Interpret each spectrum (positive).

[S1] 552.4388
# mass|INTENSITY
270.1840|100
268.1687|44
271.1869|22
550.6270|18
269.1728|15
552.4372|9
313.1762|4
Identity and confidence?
Best ion formula, uncertain: C36H58NO3+. Retention time: 662 s.
Peak formulas, by exact mass: 268.1687 = C18H22NO+; 270.1840 = C18H24NO+; 552.4372 = C36H58NO3+ precursor

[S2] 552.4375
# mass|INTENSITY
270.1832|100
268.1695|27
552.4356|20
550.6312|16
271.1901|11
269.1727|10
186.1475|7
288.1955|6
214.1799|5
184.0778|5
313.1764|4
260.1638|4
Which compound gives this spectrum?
Best ion formula, uncertain: C36H58NO3+. Retention time: 663 s.
Peak formulas, by exact mass: 186.1475 = C10H20NO2+; 214.1799 = C12H24NO2+; 260.1638 = C16H22NO2+; 268.1695 = C18H22NO+; 270.1832 = C18H24NO+; 288.1955 = C18H26NO2+; 552.4356 = C36H58NO3+ precursor

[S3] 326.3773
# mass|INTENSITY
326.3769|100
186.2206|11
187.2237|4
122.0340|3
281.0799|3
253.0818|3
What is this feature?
Tentatively Didecyl-dimethylammonium, CCCCCCCCCC[N+](C)(C)CCCCCCCCCC or a related isomer (C22H48N, [M]+). Retention time: 657 s.

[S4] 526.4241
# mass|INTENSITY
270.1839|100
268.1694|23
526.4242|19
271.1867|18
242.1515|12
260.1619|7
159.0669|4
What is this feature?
Best ion formula, uncertain: C34H56NO3+. Retention time: 662 s.
Peak formulas, by exact mass: 242.1515 = C16H20NO+; 268.1694 = C18H22NO+; 270.1839 = C18H24NO+; 526.4242 = C34H56NO3+ precursor

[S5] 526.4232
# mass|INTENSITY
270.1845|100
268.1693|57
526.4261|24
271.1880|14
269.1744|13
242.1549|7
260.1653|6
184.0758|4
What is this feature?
Likely formula C34H55NO3 ([M+H]+, ion C34H56NO3+). Retention time: 660 s.
Peak formulas, by exact mass: 184.0758 = C12H10NO+; 242.1549 = C16H20NO+; 260.1653 = C16H22NO2+; 268.1693 = C18H22NO+; 270.1845 = C18H24NO+; 526.4261 = C34H56NO3+ precursor
Possible structures for C34H55NO3 [M+H]+ (probability): 13% CCCCCCCCCCCCCCCC(=O)OCCCCCCCCCc1cc(=O)c2ccccc2[nH]1 (in silico); 87% other

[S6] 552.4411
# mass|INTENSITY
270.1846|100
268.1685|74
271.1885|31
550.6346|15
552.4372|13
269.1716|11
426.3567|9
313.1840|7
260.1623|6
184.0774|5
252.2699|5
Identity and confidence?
Best ion formula, uncertain: C36H58NO3+. Retention time: 664 s.
Peak formulas, by exact mass: 260.1623 = C16H22NO2+; 268.1685 = C18H22NO+; 270.1846 = C18H24NO+; 552.4372 = C36H58NO3+ precursor

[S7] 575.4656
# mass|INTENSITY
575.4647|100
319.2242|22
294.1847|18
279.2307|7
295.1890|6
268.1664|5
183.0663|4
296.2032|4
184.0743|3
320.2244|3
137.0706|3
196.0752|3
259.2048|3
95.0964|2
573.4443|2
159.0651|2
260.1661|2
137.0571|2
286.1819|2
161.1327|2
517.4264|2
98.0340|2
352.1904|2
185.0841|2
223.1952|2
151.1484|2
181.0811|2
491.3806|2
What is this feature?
Best ion formula, uncertain: C36H63O5+. Retention time: 671 s.
Peak formulas, by exact mass: 151.1484 = C11H19+; 159.0651 = C7H11O4+; 161.1327 = C12H17+; 259.2048 = C18H27O+; 268.1664 = C15H24O4+•; 279.2307 = C18H31O2+; 319.2242 = C20H31O3+; 517.4264 = C33H57O4+ (loss of C3H6O); 575.4647 = C36H63O5+ precursor

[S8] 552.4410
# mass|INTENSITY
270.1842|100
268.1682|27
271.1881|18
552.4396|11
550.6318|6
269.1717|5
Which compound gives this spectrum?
Best ion formula, uncertain: C36H58NO3+. Retention time: 658 s.
Peak formulas, by exact mass: 268.1682 = C18H22NO+; 270.1842 = C18H24NO+; 552.4396 = C36H58NO3+ precursor

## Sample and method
Species: Pseudomonas aeruginosa
Acquired on: impact
Medium: Soothill artificial sputum medium
Porcine gastric mucin % w/v: 0.5
Time: 72 h
Strain: PAO1
Setting: static 24-well plate, 37 C
Title: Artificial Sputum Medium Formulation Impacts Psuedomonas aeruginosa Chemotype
Tags: artificial sputum medium, ASM, Biofilm
MassIVE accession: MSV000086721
